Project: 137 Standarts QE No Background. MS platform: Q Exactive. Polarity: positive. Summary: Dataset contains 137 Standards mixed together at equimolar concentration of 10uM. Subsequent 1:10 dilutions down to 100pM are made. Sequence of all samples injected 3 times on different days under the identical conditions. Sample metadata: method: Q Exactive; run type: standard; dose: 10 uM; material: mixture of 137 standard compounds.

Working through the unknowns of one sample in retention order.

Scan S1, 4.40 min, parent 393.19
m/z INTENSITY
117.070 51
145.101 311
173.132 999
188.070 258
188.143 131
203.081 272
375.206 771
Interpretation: Low-mass fragments fit 173.132 C13H17+, 145.101 C11H13+, 117.070 C9H9+.

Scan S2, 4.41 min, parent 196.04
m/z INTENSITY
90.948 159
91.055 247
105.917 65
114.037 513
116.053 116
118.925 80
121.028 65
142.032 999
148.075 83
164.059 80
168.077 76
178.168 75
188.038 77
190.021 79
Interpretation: Unassigned.

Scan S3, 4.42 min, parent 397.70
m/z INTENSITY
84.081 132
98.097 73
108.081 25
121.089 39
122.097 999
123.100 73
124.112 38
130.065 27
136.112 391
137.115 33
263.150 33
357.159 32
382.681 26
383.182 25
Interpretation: Low-mass fragments fit 136.112 C9H14N+, 122.097 C8H12N+, 98.097 C6H12N+, 84.081 C5H10N+.

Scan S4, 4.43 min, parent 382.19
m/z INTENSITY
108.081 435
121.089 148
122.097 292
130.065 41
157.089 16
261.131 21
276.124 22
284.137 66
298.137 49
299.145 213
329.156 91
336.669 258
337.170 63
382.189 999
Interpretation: Low-mass fragments fit 130.065 C9H8N+, 122.097 C8H12N+, 108.081 C7H10N+.

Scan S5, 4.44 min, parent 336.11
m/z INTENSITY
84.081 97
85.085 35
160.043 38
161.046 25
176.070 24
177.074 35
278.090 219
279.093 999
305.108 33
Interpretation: Best ion formula, uncertain: C16H19N2O4S+. The selected precursor is its M+1 isotope peak. Estimated probability 0.50.

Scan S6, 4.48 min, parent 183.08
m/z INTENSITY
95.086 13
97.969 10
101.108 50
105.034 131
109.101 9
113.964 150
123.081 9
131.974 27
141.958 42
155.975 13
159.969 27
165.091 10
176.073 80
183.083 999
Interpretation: Low-mass fragments fit 109.101 C8H13+, 101.108 C5H13N2+, 95.086 C7H11+.

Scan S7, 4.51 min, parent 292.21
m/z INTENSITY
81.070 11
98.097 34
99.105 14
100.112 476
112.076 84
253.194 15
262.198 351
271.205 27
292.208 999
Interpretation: Low-mass fragments fit 100.112 C6H14N+, 98.097 C6H12N+.

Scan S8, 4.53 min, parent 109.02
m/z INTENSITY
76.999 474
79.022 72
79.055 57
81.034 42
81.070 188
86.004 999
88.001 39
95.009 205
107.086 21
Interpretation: Unknown.
